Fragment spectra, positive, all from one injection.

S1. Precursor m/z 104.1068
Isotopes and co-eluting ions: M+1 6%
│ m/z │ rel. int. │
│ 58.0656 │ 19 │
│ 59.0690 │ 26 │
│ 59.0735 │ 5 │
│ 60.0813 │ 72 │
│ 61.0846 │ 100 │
[M]+ of C5H14NO: Choline, C[N+](C)(C)CCO. Some main peaks are unassigned, so the spectrum may be mixed. RT 505 s. Collision energy 53.

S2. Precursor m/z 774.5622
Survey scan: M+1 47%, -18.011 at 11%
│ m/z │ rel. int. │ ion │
│ 56.0500 │ 10 │ C3H6N+ │
│ 60.0812 │ 23 │ C3H10N+ │
│ 71.0732 │ 60 │  │
│ 86.0967 │ 88 │ C5H12N+ │
│ 87.1000 │ 11 │  │
│ 98.9845 │ 100 │ H4O4P+ │
│ 104.1073 │ 9 │ C5H14NO+ │
│ 125.0002 │ 57 │ C2H6O4P+ │
│ 184.0739 │ 43 │ C5H15NO4P+ │
│ 757.5590 │ 32 │  │
Tentatively the lipid PC 34:2;O (C42H80NO9P, [M+H]+). RT 511 s. Collision energy 53.

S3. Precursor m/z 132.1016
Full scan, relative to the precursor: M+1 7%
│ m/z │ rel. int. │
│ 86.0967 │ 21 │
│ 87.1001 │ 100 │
Ion formula C6H14NO2+; adduct and structure open. Some main peaks are unassigned, so the spectrum may be mixed. RT 514 s. Collision energy 53.

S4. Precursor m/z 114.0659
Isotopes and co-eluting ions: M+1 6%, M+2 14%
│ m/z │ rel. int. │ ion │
│ 55.0548 │ 1 │  │
│ 72.0448 │ 3 │ C3H6NO+ loss of CH2N2 │
│ 86.0716 │ 10 │ C3H8N3+ loss of CO │
│ 91.9477 │ 1 │  │
│ 91.9536 │ 1 │  │
│ 104.0824 │ 3 │  │
│ 114.0666 │ 100 │ C4H8N3O+ precursor │
[M+H]+ of C4H7N3O, probably Creatinine, CN1CC(=O)NC1=N. RT 515 s. Collision energy 53.
Ranked candidates: Creatinine, CN1CC(=O)NC1=N as [M+H]+, p=0.71 | Creatine, CN(CC(=O)O)C(=N)N as [M+H-H2O]+, p=0.05 | something else, p=0.24

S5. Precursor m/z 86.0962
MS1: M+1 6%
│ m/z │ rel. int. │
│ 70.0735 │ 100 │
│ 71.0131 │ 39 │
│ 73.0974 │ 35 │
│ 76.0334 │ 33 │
Tentative composition C5H12N+. Some main peaks are unassigned, so the spectrum may be mixed. RT 518 s. Collision energy 53.

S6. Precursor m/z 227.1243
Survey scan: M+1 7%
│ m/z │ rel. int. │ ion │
│ 114.0666 │ 100 │ C4H8N3O+ │
Ion formula C8H15N6O2+; adduct and structure open. A better scan would help confirm this. RT 518 s. Collision energy 53.

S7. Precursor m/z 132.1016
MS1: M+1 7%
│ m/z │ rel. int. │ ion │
│ 86.0967 │ 100 │ C5H12N+ loss of CH2O2 │
│ 87.1000 │ 15 │  │
│ 88.0972 │ 6 │  │
│ 88.1035 │ 27 │  │
[M+H]+ of C6H13NO2; a weak lead is Isoleucine, CCC(C)C(N)C(=O)O or something close to it. RT 518 s. Collision energy 53.
Ranked candidates for C6H13NO2 [M+H]+: Isoleucine, CCC(C)C(N)C(=O)O, p=0.58 | Leucine, CC(C)CC(N)C(=O)O, p=0.07 | something else, p=0.35

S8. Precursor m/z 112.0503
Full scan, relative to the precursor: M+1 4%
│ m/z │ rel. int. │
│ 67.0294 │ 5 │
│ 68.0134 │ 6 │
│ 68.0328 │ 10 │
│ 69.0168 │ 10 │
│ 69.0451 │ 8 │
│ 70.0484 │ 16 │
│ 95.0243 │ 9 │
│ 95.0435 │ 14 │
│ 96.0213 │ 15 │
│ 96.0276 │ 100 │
Ion formula C4H6N3O+; adduct and structure open. Possibly formed in the source. Some main peaks are unassigned, so the spectrum may be mixed. RT 524 s. Collision energy 53.

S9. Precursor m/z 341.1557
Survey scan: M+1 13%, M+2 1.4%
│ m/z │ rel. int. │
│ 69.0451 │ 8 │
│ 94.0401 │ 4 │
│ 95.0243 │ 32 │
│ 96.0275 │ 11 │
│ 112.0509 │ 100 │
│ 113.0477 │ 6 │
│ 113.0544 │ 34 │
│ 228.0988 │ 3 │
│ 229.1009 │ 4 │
Unassigned. RT 524 s. Collision energy 53.

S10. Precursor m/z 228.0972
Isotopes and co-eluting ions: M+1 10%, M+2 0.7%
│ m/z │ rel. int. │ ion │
│ 69.0451 │ 9 │ C3H5N2+ │
│ 70.0654 │ 22 │ C4H8N+ │
│ 91.0541 │ 11 │ C7H7+ │
│ 95.0243 │ 38 │ C4H3N2O+ │
│ 95.0435 │ 8 │  │
│ 96.0277 │ 26 │  │
│ 112.0509 │ 100 │ C4H6N3O+ │
│ 113.0475 │ 14 │  │
│ 113.0544 │ 68 │  │
│ 116.0708 │ 10 │ C5H10NO2+ │
[M+H]+ of C9H13N3O4; best candidate, uncertain: Deoxycytidine, N=c1ccn(C2CC(O)C(CO)O2)c(O)n1. RT 524 s. Collision energy 53.
Ranked candidates for C9H13N3O4 [M+H]+: Deoxycytidine, N=c1ccn(C2CC(O)C(CO)O2)c(O)n1, p=0.59 | Pentopyranine-C, N=c1ccn(C2OCC(O)CC2O)c(O)n1, p=0.04 | CC1OC(n2ccc(N)nc2=O)C(O)C1O, p=0.04 | something else, p=0.33

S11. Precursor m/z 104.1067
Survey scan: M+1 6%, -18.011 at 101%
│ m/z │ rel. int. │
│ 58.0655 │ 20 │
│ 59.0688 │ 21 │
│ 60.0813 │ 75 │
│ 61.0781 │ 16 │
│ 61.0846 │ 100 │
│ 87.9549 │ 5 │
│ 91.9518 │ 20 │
Ion formula C5H14NO+; adduct and structure open. Some main peaks are unassigned, so the spectrum may be mixed. RT 527 s. Collision energy 53.

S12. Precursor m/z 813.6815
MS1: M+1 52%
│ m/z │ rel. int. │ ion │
│ 60.0812 │ 20 │ C3H10N+ │
│ 71.0732 │ 56 │  │
│ 72.0765 │ 5 │  │
│ 86.0966 │ 81 │ C5H12N+ │
│ 87.0999 │ 10 │  │
│ 98.9845 │ 100 │ H4O4P+ │
│ 104.1072 │ 8 │ C5H14NO+ │
│ 125.0002 │ 54 │ C2H6O4P+ │
│ 184.0738 │ 46 │ C5H15NO4P+ │
│ 185.0772 │ 5 │  │
Lipid SM 42:2;O2 (C47H93N2O6P, [M+H]+); chains and positions are not fixed. A better scan would help confirm this. RT 527 s. Collision energy 53.

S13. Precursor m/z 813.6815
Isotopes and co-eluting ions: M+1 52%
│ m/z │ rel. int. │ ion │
│ 58.0655 │ 5 │ C3H8N+ │
│ 60.0812 │ 22 │ C3H10N+ │
│ 71.0733 │ 61 │  │
│ 72.0766 │ 5 │  │
│ 86.0967 │ 85 │ C5H12N+ │
│ 87.1000 │ 8 │  │
│ 98.9845 │ 100 │ H4O4P+ │
│ 104.1073 │ 10 │ C5H14NO+ │
│ 125.0002 │ 57 │ C2H6O4P+ │
│ 184.0739 │ 44 │ C5H15NO4P+ │
Lipid SM 42:2;O2 (C47H93N2O6P, [M+H]+); chains and positions are not fixed. A better scan would help confirm this. RT 528 s. Collision energy 53.

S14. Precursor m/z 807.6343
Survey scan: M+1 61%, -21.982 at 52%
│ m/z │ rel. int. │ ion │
│ 56.0500 │ 10 │ C3H6N+ │
│ 58.0656 │ 5 │ C3H8N+ │
│ 60.0812 │ 21 │ C3H10N+ │
│ 71.0732 │ 63 │  │
│ 86.0967 │ 81 │ C5H12N+ │
│ 98.9845 │ 100 │  │
│ 104.1072 │ 10 │ C5H14NO+ │
│ 125.0002 │ 50 │  │
│ 184.0739 │ 36 │  │
│ 807.6402 │ 30 │ C45H89N2NaO6P+ precursor │
Tentative composition C45H89N2NaO6P+. Another ion of the same compound would help confirm this. RT 528 s. Collision energy 53.

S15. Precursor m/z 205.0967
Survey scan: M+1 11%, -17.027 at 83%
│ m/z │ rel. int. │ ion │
│ 85.0287 │ 100 │ C4H5O2+ │
│ 86.0320 │ 77 │  │
│ 91.0545 │ 53 │ C7H7+ │
│ 115.0546 │ 46 │ C9H7+ loss of C2H6N2O2 │
│ 117.0577 │ 34 │ C8H7N+• │
│ 118.0655 │ 81 │ C8H8N+ (*c1c[nH]c2ccccc12) │
│ 143.0733 │ 27 │ C10H9N+• │
│ 144.0815 │ 15 │ C10H10N+ loss of CH3NO2 │
│ 146.0608 │ 60 │ C9H8NO+ loss of C2H5NO │
│ 188.0712 │ 48 │ C11H10NO2+ loss of NH3 │
[M+H]+ of C11H12N2O2, probably Tryptophan, NC(Cc1c[nH]c2ccccc12)C(=O)O. RT 531 s. Collision energy 53.
Ranked candidates for C11H12N2O2 [M+H]+: Tryptophan, NC(Cc1c[nH]c2ccccc12)C(=O)O, p=0.82 | something else, p=0.18

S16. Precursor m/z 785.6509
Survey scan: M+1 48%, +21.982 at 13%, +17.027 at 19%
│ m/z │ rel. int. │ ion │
│ 56.0500 │ 10 │ C3H6N+ │
│ 58.0656 │ 5 │ C3H8N+ │
│ 60.0812 │ 23 │ C3H10N+ │
│ 71.0733 │ 58 │  │
│ 86.0967 │ 87 │ C5H12N+ │
│ 98.9845 │ 100 │ H4O4P+ │
│ 104.1073 │ 10 │ C5H14NO+ │
│ 125.0002 │ 56 │ C2H6O4P+ │
│ 184.0739 │ 46 │ C5H15NO4P+ │
Likely the lipid SM 40:2;O2 (C45H90N2O6P, [M]+). RT 531 s. Collision energy 53.

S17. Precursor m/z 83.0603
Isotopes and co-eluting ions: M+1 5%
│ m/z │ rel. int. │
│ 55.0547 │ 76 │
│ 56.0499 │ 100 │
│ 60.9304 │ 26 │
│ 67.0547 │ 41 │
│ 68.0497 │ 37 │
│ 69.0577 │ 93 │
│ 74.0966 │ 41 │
Likely formula C4H6N2 ([M+H]+, ion C4H7N2+). RT 550 s. Collision energy 53.

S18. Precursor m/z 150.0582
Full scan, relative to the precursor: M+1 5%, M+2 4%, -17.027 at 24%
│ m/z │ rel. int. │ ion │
│ 56.0500 │ 73 │ C3H6N+ loss of C2H6O2S │
│ 57.0472 │ 11 │  │
│ 57.0534 │ 78 │  │
│ 61.0111 │ 100 │ C2H5S+ loss of C3H7NO2 │
│ 62.0105 │ 17 │  │
│ 62.0144 │ 58 │  │
│ 103.0587 │ 12 │  │
│ 104.0534 │ 9 │ C4H10NS+ loss of CH2O2 │
│ 105.0569 │ 35 │  │
│ 134.0357 │ 33 │  │
[M+H]+ of C5H11NO2S, probably Methionine, CSCCC(N)C(=O)O. Class: Carboxylic acids and derivatives. RT 554 s. Collision energy 53.
Ranked candidates for C5H11NO2S [M+H]+: Methionine, CSCCC(N)C(=O)O, p=0.85 | something else, p=0.15

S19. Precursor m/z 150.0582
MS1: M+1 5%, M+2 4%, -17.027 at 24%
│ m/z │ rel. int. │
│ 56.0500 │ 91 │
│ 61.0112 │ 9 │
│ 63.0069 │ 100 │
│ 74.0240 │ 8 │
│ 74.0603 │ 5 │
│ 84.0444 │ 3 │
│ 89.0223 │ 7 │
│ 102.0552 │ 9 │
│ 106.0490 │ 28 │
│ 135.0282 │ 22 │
Ion formula C5H12NO2S+; adduct and structure open. Some main peaks are unassigned, so the spectrum may be mixed. RT 554 s. Collision energy 53.

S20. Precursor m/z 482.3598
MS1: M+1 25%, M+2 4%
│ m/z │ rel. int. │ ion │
│ 56.0500 │ 22 │ C3H6N+ │
│ 60.0812 │ 70 │ C3H10N+ │
│ 71.0732 │ 84 │  │
│ 86.0966 │ 100 │ C5H12N+ │
│ 87.0999 │ 25 │  │
│ 98.9844 │ 91 │ H4O4P+ │
│ 104.1073 │ 100 │ C5H14NO+ │
│ 105.1106 │ 24 │  │
│ 125.0001 │ 54 │ C2H6O4P+ │
│ 184.0738 │ 30 │ C5H15NO4P+ │
Likely formula C24H52NO6P ([M+H]+, ion C24H53NO6P+). RT 564 s. Collision energy 53.

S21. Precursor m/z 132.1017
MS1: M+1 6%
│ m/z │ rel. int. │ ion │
│ 57.0578 │ 3 │  │
│ 61.0110 │ 4 │  │
│ 69.0702 │ 16 │ C5H9+ loss of CH5NO2 │
│ 86.0967 │ 100 │ C5H12N+ loss of CH2O2 │
│ 87.0266 │ 5 │  │
│ 115.0545 │ 5 │  │
│ 117.0578 │ 16 │  │
│ 132.1028 │ 3 │ C6H14NO2+ precursor │
[M+H]+ of C6H13NO2; a weak lead is Isoleucine, CCC(C)C(N)C(=O)O or something close to it. RT 567 s. Collision energy 53.
Ranked candidates for C6H13NO2 [M+H]+: Isoleucine, CCC(C)C(N)C(=O)O, p=0.13 | Leucine, CC(C)CC(N)C(=O)O, p=0.09 | Norleucine, CCCCC(N)C(=O)O, p=0.03 | something else, p=0.75

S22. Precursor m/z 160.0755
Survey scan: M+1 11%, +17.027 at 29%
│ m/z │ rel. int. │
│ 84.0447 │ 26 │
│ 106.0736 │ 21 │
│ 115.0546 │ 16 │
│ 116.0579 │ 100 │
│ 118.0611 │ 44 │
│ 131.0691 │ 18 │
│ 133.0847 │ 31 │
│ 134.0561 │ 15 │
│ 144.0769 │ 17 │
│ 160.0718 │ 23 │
Tentative composition C10H10NO+. A better scan would help confirm this. Some main peaks are unassigned, so the spectrum may be mixed. RT 568 s. Collision energy 53.

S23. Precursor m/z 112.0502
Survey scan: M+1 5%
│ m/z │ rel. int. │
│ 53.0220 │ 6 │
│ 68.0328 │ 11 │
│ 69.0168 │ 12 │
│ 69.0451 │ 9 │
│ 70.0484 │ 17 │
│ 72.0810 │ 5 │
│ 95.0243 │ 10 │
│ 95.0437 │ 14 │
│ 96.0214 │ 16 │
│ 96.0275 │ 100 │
Likely formula C4H5N3O ([M+H]+, ion C4H6N3O+). Some main peaks are unassigned, so the spectrum may be mixed. RT 570 s. Collision energy 53.

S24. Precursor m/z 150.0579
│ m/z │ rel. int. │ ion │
│ 56.0500 │ 27 │ C3H6N+ loss of C2H6O2S │
│ 61.0111 │ 29 │ C2H5S+ loss of C3H7NO2 │
│ 68.0497 │ 3 │  │
│ 70.0654 │ 57 │ C4H8N+ loss of CH4O2S │
│ 88.0760 │ 100 │ C4H10NO+ loss of CH2OS │
│ 102.0553 │ 5 │ C4H8NO2+ loss of CH4S │
│ 104.0532 │ 10 │ C4H10NS+ loss of CH2O2 │
│ 133.0325 │ 7 │ C5H9O2S+ loss of NH3 │
[M+H]+ of C5H11NO2S; best candidate, uncertain: Methionine, CSCCC(N)C(=O)O. The spectrum may be mixed. RT 574 s. Collision energy 53.
Ranked candidates for C5H11NO2S [M+H]+: Methionine, CSCCC(N)C(=O)O, p=0.68 | something else, p=0.32

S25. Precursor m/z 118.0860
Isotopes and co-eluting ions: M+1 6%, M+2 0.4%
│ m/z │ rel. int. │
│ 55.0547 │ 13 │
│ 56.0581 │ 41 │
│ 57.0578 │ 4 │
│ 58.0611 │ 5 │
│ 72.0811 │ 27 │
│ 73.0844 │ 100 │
Ion formula C5H12NO2+; adduct and structure open. Some main peaks are unassigned, so the spectrum may be mixed. RT 577 s. Collision energy 53.

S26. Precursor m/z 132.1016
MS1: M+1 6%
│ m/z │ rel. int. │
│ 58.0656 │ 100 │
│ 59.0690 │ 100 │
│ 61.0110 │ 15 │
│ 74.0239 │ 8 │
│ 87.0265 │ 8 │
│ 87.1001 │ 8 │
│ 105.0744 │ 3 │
Likely formula C6H13NO2 ([M+H]+, ion C6H14NO2+). Some main peaks are unassigned, so the spectrum may be mixed. RT 584 s. Collision energy 53.

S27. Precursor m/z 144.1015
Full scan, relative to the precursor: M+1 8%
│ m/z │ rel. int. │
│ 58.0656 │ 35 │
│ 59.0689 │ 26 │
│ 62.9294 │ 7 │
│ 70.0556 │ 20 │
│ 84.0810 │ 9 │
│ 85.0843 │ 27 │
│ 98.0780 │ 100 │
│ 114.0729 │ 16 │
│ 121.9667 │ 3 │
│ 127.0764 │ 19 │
Ion formula C7H14NO2+; adduct and structure open. Some main peaks are unassigned, so the spectrum may be mixed. RT 603 s. Collision energy 53.

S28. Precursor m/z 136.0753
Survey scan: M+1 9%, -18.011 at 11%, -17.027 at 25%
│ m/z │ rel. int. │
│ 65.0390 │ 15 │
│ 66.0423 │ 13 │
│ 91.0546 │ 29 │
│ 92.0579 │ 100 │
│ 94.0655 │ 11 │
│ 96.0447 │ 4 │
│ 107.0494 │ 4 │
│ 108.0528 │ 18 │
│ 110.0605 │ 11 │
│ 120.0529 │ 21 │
Ion formula C8H10NO+; adduct and structure open. Some main peaks are unassigned, so the spectrum may be mixed. RT 603 s. Collision energy 53.

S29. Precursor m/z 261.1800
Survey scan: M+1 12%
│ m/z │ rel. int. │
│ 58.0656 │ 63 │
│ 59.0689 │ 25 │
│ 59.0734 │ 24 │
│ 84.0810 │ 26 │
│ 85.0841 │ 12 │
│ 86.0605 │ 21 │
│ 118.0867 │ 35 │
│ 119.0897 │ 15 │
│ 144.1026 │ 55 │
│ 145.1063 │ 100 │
Not annotated. RT 609 s. Collision energy 53.

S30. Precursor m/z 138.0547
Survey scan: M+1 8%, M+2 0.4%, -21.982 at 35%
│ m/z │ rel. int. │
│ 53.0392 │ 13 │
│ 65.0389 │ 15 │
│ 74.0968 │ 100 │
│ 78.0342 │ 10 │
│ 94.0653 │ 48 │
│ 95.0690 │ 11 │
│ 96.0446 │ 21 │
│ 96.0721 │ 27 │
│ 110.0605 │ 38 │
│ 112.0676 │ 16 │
Ion formula C7H8NO2+; adduct and structure open. Some main peaks are unassigned, so the spectrum may be mixed. RT 609 s. Collision energy 53.

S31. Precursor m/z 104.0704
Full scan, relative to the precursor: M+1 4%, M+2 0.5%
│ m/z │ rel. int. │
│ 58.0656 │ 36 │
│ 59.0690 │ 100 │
Likely formula C4H9NO2 ([M+H]+, ion C4H10NO2+). Some main peaks are unassigned, so the spectrum may be mixed. RT 619 s. Collision energy 53.

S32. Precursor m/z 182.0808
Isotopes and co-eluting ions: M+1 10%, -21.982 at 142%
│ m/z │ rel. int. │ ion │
│ 57.9351 │ 9 │  │
│ 65.0389 │ 15 │ C5H5+ │
│ 91.0546 │ 100 │ C7H7+ benzyl/tropylium │
│ 95.0494 │ 42 │ C6H7O+ (*c1ccc(O)cc1) │
│ 119.0499 │ 19 │ C8H7O+ loss of CH5NO2 │
│ 123.0443 │ 35 │ C7H7O2+ loss of C2H5NO │
│ 136.0762 │ 41 │ C8H10NO+ tyrosine immonium │
│ 141.1138 │ 9 │  │
│ 149.0025 │ 7 │  │
│ 165.0550 │ 9 │ C9H9O3+ loss of NH3 │
[M+H]+ of C9H11NO3, probably Tyrosine, NC(Cc1ccc(O)cc1)C(=O)O. RT 619 s. Collision energy 53.
Ranked candidates for C9H11NO3 [M+H]+: Tyrosine, NC(Cc1ccc(O)cc1)C(=O)O, p=0.74 | something else, p=0.26

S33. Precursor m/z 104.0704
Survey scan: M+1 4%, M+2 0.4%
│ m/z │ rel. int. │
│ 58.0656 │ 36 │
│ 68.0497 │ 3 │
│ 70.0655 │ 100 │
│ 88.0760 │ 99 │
Likely formula C4H9NO2 ([M+H]+, ion C4H10NO2+). RT 622 s. Collision energy 53.

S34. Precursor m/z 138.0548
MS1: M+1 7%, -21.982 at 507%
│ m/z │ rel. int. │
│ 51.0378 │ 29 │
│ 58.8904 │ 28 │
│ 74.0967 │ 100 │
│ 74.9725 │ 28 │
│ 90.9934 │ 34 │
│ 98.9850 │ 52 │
Tentative composition C7H8NO2+. Some main peaks are unassigned, so the spectrum may be mixed. RT 632 s. Collision energy 53.

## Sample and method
Species: Rattus norvegicus
MS platform: Thermo Q Exactive Orbitrap
Material: serum
Health: control (group housed)
Time: 3 weeks treatment
Treatment: vehicle (saline)
This injection: group: Control; chromatography: HILIC; SeQuant ZIC-HILIC (150 x 2.1mm,5um)
Title: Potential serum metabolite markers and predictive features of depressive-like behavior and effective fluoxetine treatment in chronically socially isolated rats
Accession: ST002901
